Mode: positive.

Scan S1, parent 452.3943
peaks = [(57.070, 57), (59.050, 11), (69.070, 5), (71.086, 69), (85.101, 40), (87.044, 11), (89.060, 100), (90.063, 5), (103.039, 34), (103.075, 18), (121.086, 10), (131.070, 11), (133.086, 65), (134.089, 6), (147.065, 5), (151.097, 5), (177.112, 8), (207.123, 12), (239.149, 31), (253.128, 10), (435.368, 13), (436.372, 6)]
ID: [M+NH4]+ of C24H50O6; a weak lead is CCCCCCCCCCCCCCOCCOCCOCCOCCOCCO or something close to it. (p = 0.56). Elutes at 375 s.
Ranked candidates for C24H50O6 [M+NH4]+: CCCCCCCCCCCCCCOCCOCCOCCOCCOCCO 0.56; other 0.44
Peak assignments: 57.070 C4H9+; 59.050 C3H7O+; 69.070 C5H9+; 71.086 C5H11+; 85.101 C6H13+; 87.044 C4H7O2+; 103.039 C4H7O3+; 103.075 C5H11O2+; 121.086 C5H13O3+; 131.070 C6H11O3+; 147.065 C6H11O4+; 151.097 C6H15O4+; 207.123 C9H19O5+; 239.149 C10H23O6+; 435.368 C24H51O6+ (loss of NH3)

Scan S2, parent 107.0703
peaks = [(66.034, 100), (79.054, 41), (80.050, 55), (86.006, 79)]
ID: C4H11O3+; most likely C4H10O3 as [M+H]+. No structure assigned. Some main peaks are unassigned, so the spectrum may be mixed. Elutes at 383 s.

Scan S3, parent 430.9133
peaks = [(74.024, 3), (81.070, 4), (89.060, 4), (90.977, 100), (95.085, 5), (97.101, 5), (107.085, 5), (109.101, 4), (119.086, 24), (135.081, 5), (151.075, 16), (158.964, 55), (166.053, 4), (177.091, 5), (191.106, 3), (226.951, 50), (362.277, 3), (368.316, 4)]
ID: Probably not a sample metabolite as such: salt cluster ion, C6H6O12Na7+. (p = 0.84). Elutes at 377 s.

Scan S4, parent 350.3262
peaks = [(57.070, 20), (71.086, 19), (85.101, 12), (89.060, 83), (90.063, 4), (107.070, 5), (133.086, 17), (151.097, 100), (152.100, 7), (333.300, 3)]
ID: [M+NH4]+ of C19H40O4; a weak lead is 2-[2-(2-tridecoxyethoxy)ethoxy]ethanol, CCCCCCCCCCCCCOCCOCCOCCO or something close to it. Likely class: Organooxygen compounds. (p = 0.59). Elutes at 383 s.
Ranked candidates for C19H40O4 [M+NH4]+: 2-[2-(2-tridecoxyethoxy)ethoxy]ethanol, CCCCCCCCCCCCCOCCOCCOCCO 0.59; 2-[2-[2-(11-methyldodecoxy)ethoxy]ethoxy]ethanol, CC(C)CCCCCCCCCCOCCOCCOCCO 0.07; other 0.34
Peak assignments: 57.070 C4H9+; 71.086 C5H11+; 85.101 C6H13+; 107.070 C4H11O3+; 151.097 C6H15O4+

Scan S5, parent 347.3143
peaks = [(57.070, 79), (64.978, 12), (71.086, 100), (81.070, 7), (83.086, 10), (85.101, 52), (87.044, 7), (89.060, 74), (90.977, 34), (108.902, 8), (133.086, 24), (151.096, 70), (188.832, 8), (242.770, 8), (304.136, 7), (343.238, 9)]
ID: [M+H]+ of C20H42O4; a weak lead is 2-[2-(2-tetradecoxyethoxy)ethoxy]ethanol, CCCCCCCCCCCCCCOCCOCCOCCO or something close to it. (p = 0.69). Elutes at 378 s.
Ranked candidates for C20H42O4 [M+H]+: 2-[2-(2-tetradecoxyethoxy)ethoxy]ethanol, CCCCCCCCCCCCCCOCCOCCOCCO 0.69; other 0.31
Peak assignments: 57.070 C4H9+; 71.086 C5H11+; 81.070 C6H9+; 83.086 C6H11+; 85.101 C6H13+; 87.044 C4H7O2+; 151.096 C6H15O4+

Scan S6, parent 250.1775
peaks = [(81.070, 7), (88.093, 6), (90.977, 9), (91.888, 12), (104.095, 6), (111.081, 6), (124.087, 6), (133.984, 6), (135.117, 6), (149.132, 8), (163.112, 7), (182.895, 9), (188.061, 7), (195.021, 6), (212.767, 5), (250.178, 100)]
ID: The ion is C13H25NNaO2+. This ion alone may not settle the call. Elutes at 379 s.

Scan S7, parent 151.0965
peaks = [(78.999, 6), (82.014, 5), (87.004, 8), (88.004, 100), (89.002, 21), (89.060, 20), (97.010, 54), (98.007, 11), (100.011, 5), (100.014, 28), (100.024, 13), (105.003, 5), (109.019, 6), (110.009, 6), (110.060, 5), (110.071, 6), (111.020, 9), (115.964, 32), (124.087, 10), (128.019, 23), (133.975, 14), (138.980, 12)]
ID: Ion formula probably C6H15O4+. May be an in-source fragment. Some main peaks are unassigned, so the spectrum may be mixed. Elutes at 383 s.

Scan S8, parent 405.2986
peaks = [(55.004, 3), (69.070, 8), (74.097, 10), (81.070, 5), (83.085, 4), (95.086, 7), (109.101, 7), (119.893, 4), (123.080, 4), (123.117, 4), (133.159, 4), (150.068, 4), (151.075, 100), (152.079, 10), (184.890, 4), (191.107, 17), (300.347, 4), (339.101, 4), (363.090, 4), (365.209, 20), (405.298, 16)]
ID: [M+H]+ of C25H40O4; a weak lead is 11'-Carboxy-gamma-chromanol, Cc1c(O)cc2c(c1C)OC(C)(CCCC(C)CCCC(C)CCC(=O)O)CC2 or something close to it. (p = 0.62). Elutes at 376 s.
Ranked candidates for C25H40O4 [M+H]+: 11'-Carboxy-gamma-chromanol, Cc1c(O)cc2c(c1C)OC(C)(CCCC(C)CCCC(C)CCC(=O)O)CC2 0.62; other 0.38
Peak assignments: 69.070 C5H9+; 81.070 C6H9+; 95.086 C7H11+; 109.101 C8H13+; 123.080 C8H11O+; 123.117 C9H15+; 151.075 C9H11O2+; 191.107 C12H15O2+; 405.298 C25H41O4+ precursor

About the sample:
Organism: Homo sapiens
MS platform: Q Exactive
Study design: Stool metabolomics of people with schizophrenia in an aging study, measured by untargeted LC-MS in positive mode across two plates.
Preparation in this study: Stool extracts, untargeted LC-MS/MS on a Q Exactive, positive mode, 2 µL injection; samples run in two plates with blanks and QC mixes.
Clinical group: schizophrenia
Method: positive mode, Q Exactive
Material: stool
Data set: Schizophrenia and aging study
